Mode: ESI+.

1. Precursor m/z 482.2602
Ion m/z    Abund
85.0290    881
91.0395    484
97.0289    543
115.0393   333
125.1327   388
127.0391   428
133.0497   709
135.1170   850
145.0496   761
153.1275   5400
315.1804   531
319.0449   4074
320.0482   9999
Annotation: Likely formula C21H36O11 ([M+NH4]+, ion C21H40NO11+). Much of the strong signal is not assigned to this ion. RT = 251 s

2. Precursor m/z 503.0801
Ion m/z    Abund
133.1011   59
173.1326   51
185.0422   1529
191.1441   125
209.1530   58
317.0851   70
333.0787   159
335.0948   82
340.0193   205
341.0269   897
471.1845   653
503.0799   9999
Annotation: Tentatively Myricetin-3-O-galactoside, O=c1c(OC2OC(CO)C(O)C(O)C2O)c(-c2cc(O)c(O)c(O)c2)oc2cc(O)cc(O)c12 or a related isomer (C21H20O13, [M+Na]+). RT = 252 s.
Peaks: 185.0422 = C6H10NaO5+; 340.0193 = C15H9NaO8+•; 341.0269 = C15H10NaO8+; 503.0799 = C21H20NaO13+ precursor
Ranked candidates for C21H20O13 [M+Na]+: Myricetin-3-O-galactoside, O=c1c(OC2OC(CO)C(O)C(O)C2O)c(-c2cc(O)c(O)c(O)c2)oc2cc(O)cc(O)c12: 12%; other: 88%

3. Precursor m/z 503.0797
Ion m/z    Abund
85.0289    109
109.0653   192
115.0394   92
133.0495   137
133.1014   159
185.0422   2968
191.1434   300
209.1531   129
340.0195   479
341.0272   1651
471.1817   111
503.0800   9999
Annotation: Tentatively Myricetin-3-O-galactoside, O=c1c(OC2OC(CO)C(O)C(O)C2O)c(-c2cc(O)c(O)c(O)c2)oc2cc(O)cc(O)c12 or a related isomer (C21H20O13, [M+Na]+). Likely class: Flavonoids. RT = 253 s.
Peaks: 109.0653 = C7H9O+; 133.0495 = C5H9O4+; 133.1014 = C10H13+; 185.0422 = C6H10NaO5+; 340.0195 = C15H9NaO8+•; 341.0272 = C15H10NaO8+; 503.0800 = C21H20NaO13+ precursor
Ranked candidates for C21H20O13 [M+Na]+: Myricetin-3-O-galactoside, O=c1c(OC2OC(CO)C(O)C(O)C2O)c(-c2cc(O)c(O)c(O)c2)oc2cc(O)cc(O)c12: 11%; other: 89%

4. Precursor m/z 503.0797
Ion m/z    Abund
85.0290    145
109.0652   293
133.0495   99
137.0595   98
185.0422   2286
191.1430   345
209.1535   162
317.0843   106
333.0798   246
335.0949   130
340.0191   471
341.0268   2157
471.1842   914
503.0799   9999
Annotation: Tentatively Myricetin-3-O-galactoside, O=c1c(OC2OC(CO)C(O)C(O)C2O)c(-c2cc(O)c(O)c(O)c2)oc2cc(O)cc(O)c12 or a related isomer (C21H20O13, [M+Na]+). RT = 254 s

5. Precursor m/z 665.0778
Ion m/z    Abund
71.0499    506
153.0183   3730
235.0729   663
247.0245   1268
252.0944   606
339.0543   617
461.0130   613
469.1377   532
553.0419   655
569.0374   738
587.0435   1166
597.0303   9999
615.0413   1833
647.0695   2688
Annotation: Mass differences fit H2O to 647.0695. No formula scored well. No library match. RT = 256 s

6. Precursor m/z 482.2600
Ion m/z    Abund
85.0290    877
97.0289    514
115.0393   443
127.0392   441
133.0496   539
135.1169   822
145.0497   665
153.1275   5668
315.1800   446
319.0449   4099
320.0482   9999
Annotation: Likely formula C21H36O11 ([M+NH4]+, ion C21H40NO11+). Much of the strong signal is not assigned to this ion. RT = 256 s

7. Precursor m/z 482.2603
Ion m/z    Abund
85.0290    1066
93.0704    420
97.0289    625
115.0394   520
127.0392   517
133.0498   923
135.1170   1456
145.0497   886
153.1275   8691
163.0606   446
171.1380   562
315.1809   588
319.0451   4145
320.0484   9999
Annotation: Likely formula C21H36O11 ([M+NH4]+, ion C21H40NO11+). Much of the strong signal is not assigned to this ion. RT = 258 s

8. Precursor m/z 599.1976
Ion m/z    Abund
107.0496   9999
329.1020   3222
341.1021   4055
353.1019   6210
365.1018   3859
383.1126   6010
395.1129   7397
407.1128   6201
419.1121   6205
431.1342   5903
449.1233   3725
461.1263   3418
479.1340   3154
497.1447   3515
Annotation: Likely Phloretin + C-Hex, C-Hex, O=C(CCc1ccc(O)cc1)c1c(O)c(C2OC(CO)C(O)C(O)C2O)c(O)c(C2OC(CO)C(O)C(O)C2O)c1O (C27H34O15, [M+H]+). RT = 261 s

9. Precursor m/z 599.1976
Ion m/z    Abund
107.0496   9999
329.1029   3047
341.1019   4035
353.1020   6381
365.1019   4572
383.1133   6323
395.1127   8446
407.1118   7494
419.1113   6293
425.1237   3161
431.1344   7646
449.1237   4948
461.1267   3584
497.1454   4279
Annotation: [M+H]+ of C27H34O15; best candidate, uncertain: Phloretin + C-Hex, C-Hex, O=C(CCc1ccc(O)cc1)c1c(O)c(C2OC(CO)C(O)C(O)C2O)c(O)c(C2OC(CO)C(O)C(O)C2O)c1O. RT = 263 s

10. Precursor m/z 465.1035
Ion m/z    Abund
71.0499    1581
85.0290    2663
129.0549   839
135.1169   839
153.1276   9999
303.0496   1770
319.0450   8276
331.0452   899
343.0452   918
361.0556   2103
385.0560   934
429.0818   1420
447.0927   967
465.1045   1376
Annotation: Composition C21H21O12+; not identified further. May be an in-source fragment. RT = 267 s.
Peaks: 71.0499 = C4H7O+; 85.0290 = C4H5O2+; 129.0549 = C6H9O3+; 135.1169 = C10H15+; 319.0450 = C15H11O8+; 331.0452 = C16H11O8+; 343.0452 = C17H11O8+; 361.0556 = C17H13O9+; 385.0560 = C19H13O9+ loss of C2H8O3; 429.0818 = C21H17O10+ loss of 2 H2O; 447.0927 = C21H19O11+ loss of H2O; 465.1045 = C21H21O12+ precursor

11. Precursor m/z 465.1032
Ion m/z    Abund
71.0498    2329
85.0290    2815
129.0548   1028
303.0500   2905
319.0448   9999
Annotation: Composition C21H21O12+; not identified further. May be an in-source fragment. RT = 269 s

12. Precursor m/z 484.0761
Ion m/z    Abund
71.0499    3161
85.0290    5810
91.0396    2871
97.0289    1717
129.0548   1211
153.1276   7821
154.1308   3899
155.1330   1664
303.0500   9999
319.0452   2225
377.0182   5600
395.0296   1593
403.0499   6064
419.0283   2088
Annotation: Low-mass fragments fit 153.1276 C10H17O+, 129.0548 C6H9O3+, 97.0289 C5H5O2+, 91.0396 C3H7O3+, 85.0290 C4H5O2+, 71.0499 C4H7O+. No formula scored well. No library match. RT = 270 s

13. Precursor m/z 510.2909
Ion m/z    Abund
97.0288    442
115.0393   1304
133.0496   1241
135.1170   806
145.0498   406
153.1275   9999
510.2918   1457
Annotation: Ion formula probably C23H44NO11+. RT = 271 s.
Peaks: 97.0288 = C5H5O2+; 115.0393 = C5H7O3+; 133.0496 = C5H9O4+; 135.1170 = C10H15+; 145.0498 = C6H9O4+; 153.1275 = C10H17O+; 510.2918 = C23H44NO11+ precursor

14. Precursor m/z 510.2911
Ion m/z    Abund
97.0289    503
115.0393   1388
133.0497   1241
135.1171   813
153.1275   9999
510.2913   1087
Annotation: Ion formula probably C23H44NO11+. RT = 273 s.
Peaks: 97.0289 = C5H5O2+; 115.0393 = C5H7O3+; 133.0497 = C5H9O4+; 135.1171 = C10H15+; 153.1275 = C10H17O+; 510.2913 = C23H44NO11+ precursor

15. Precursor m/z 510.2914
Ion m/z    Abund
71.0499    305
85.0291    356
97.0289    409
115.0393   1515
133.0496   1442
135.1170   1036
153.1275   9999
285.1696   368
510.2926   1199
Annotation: Ion formula probably C23H44NO11+. RT = 274 s.
Peaks: 97.0289 = C5H5O2+; 115.0393 = C5H7O3+; 133.0496 = C5H9O4+; 135.1170 = C10H15+; 153.1275 = C10H17O+; 510.2926 = C23H44NO11+ precursor

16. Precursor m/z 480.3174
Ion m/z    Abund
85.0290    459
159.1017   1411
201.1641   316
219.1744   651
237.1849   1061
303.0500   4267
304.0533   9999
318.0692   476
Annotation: Composition C23H46NO9+; not identified further. This scan alone may not settle the call. Much of the strong signal is not assigned to this ion. RT = 276 s

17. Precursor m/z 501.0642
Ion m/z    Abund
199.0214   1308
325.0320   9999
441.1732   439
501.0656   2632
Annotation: Likely Quercetin-3-O-glucuronide, O=C(O)C1OC(Oc2c(-c3ccc(O)c(O)c3)oc3cc(O)cc(O)c3c2=O)C(O)C(O)C1O or a close isomer (C21H18O13, [M+Na]+). Likely class: Flavonoids. RT = 278 s.
Peaks: 199.0214 = C6H8NaO6+; 325.0320 = C15H10NaO7+; 501.0656 = C21H18NaO13+ precursor
Ranked candidates for C21H18O13 [M+Na]+: Quercetin-3-O-glucuronide, O=C(O)C1OC(Oc2c(-c3ccc(O)c(O)c3)oc3cc(O)cc(O)c3c2=O)C(O)C(O)C1O: 83%; other: 17%

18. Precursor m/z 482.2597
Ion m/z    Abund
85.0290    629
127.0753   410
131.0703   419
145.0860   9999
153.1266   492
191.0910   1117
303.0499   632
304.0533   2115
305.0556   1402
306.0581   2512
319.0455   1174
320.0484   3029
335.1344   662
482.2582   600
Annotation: Composition C21H40NO11+; not identified further. This scan alone may not settle the call. RT = 279 s

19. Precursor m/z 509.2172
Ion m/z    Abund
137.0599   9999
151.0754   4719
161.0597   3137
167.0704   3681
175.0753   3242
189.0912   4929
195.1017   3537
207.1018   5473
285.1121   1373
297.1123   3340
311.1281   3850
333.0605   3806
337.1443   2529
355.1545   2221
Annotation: Likely formula C29H32O8 ([M+H]+, ion C29H33O8+). RT = 280 s.
Peaks: 137.0599 = C8H9O2+; 151.0754 = C9H11O2+; 161.0597 = C10H9O2+; 167.0704 = C9H11O3+; 175.0753 = C11H11O2+; 189.0912 = C12H13O2+; 195.1017 = C11H15O3+; 207.1018 = C12H15O3+; 297.1123 = C18H17O4+; 311.1281 = C19H19O4+; 337.1443 = C21H21O4+; 355.1545 = C21H23O5+

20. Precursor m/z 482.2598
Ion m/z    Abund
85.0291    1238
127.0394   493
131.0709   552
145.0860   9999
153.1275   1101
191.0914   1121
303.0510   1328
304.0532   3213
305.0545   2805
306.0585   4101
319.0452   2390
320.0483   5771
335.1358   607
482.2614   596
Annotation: Composition C21H40NO11+; not identified further. This scan alone may not settle the call. Much of the strong signal is not assigned to this ion. RT = 280 s

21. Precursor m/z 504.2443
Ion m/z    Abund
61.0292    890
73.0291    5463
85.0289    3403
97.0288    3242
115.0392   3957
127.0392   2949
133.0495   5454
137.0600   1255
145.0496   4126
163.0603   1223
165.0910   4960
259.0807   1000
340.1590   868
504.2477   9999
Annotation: Ion formula probably C23H38NO11+. RT = 284 s.
Peaks: 61.0292 = C2H5O2+; 73.0291 = C3H5O2+; 85.0289 = C4H5O2+; 97.0288 = C5H5O2+; 115.0392 = C5H7O3+; 127.0392 = C6H7O3+; 133.0495 = C5H9O4+; 137.0600 = C8H9O2+; 145.0496 = C6H9O4+; 163.0603 = C6H11O5+; 165.0910 = C10H13O2+; 504.2477 = C23H38NO11+ precursor

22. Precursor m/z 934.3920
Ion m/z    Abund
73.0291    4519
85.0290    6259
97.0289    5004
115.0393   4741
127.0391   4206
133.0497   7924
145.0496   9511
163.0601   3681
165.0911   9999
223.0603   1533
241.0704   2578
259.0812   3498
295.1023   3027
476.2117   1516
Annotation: Ion formula probably C42H64NO22+. RT = 285 s.
Peaks: 73.0291 = C3H5O2+; 85.0290 = C4H5O2+; 97.0289 = C5H5O2+; 115.0393 = C5H7O3+; 127.0391 = C6H7O3+; 133.0497 = C5H9O4+; 145.0496 = C6H9O4+; 163.0601 = C6H11O5+; 165.0911 = C10H13O2+; 223.0603 = C11H11O5+; 259.0812 = C11H15O7+

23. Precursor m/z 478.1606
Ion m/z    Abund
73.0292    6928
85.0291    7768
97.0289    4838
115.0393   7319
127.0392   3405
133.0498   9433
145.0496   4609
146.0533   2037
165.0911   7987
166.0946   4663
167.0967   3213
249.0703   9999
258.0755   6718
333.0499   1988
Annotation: Low-mass fragments fit 133.0498 C5H9O4+, 127.0392 C6H7O3+, 115.0393 C5H7O3+, 97.0289 C5H5O2+, 85.0291 C4H5O2+. No formula scored well. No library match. RT = 286 s

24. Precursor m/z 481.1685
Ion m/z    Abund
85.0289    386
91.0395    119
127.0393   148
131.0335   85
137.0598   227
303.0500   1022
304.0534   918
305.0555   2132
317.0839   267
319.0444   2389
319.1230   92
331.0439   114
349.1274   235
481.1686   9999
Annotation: Composition C21H30NaO11+; not identified further. This scan alone may not settle the call. RT = 287 s

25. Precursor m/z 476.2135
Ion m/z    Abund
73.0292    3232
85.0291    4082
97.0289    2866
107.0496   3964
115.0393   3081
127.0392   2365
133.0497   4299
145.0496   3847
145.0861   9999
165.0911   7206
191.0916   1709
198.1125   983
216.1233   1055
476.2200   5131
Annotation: Candidate ion formulas, none certain: C21H34NO11+ (82% of fragment height). Under C21H34NO11+: peaks explained: 216.1233 C10H18NO4+, 198.1125 C10H16NO3+, 191.0916 C8H15O5+, 165.0911 C10H13O2+, 145.0861 C7H13O3+, 145.0496 C6H9O4+, 133.0497 C5H9O4+, 127.0392 C6H7O3+, 115.0393 C5H7O3+, 107.0496 C7H7O+, 97.0289 C5H5O2+, 85.0291 C4H5O2+, 73.0292 C3H5O2+. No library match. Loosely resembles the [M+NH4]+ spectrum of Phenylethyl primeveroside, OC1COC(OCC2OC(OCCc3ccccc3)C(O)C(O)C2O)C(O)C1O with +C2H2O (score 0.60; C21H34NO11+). RT = 287 s

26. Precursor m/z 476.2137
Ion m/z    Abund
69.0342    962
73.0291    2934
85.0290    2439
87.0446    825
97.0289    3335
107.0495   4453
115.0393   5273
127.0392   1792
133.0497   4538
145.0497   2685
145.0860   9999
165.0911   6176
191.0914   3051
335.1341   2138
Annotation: Tentatively Gein, C=CCc1ccc(OC2OC(COC3OCC(O)C(O)C3O)C(O)C(O)C2O)c(OC)c1 or a related isomer (C21H30O11, [M+NH4]+). RT = 288 s.
Peaks: 69.0342 = C4H5O+; 73.0291 = C3H5O2+; 85.0290 = C4H5O2+; 87.0446 = C4H7O2+; 97.0289 = C5H5O2+; 107.0495 = C7H7O+; 115.0393 = C5H7O3+; 127.0392 = C6H7O3+; 133.0497 = C5H9O4+; 145.0497 = C6H9O4+; 145.0860 = C7H13O3+; 165.0911 = C10H13O2+; 191.0914 = C8H15O5+; 335.1341 = C14H23O9+

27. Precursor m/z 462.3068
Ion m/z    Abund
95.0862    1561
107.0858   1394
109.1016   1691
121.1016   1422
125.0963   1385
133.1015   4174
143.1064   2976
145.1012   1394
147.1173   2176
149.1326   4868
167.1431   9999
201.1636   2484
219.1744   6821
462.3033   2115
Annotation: Likely formula C23H40O8 ([M+NH4]+, ion C23H44NO8+). RT = 289 s.
Peaks: 95.0862 = C7H11+; 107.0858 = C8H11+; 109.1016 = C8H13+; 121.1016 = C9H13+; 125.0963 = C8H13O+; 133.1015 = C10H13+; 143.1064 = C8H15O2+; 145.1012 = C11H13+; 147.1173 = C11H15+; 149.1326 = C11H17+; 167.1431 = C11H19O+; 201.1636 = C15H21+; 219.1744 = C15H23O+; 462.3033 = C23H44NO8+ precursor

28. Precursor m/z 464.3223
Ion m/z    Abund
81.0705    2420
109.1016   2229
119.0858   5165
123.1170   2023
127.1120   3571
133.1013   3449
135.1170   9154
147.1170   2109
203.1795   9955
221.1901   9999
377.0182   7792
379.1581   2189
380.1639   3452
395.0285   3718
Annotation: Likely formula C23H42O8 ([M+NH4]+, ion C23H46NO8+). This scan alone may not settle the call. RT = 291 s.
Peaks: 81.0705 = C6H9+; 109.1016 = C8H13+; 119.0858 = C9H11+; 123.1170 = C9H15+; 127.1120 = C8H15O+; 133.1013 = C10H13+; 135.1170 = C10H15+; 147.1170 = C11H15+; 203.1795 = C15H23+; 221.1901 = C15H25O+

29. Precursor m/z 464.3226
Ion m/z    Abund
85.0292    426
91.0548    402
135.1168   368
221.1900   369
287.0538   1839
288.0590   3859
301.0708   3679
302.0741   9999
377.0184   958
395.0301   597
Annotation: Composition C23H46NO8+; not identified further. This scan alone may not settle the call. Much of the strong signal is not assigned to this ion. RT = 293 s

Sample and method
Sample origin: Betula papyrifera
Instrument: Orbitrap Fusion
This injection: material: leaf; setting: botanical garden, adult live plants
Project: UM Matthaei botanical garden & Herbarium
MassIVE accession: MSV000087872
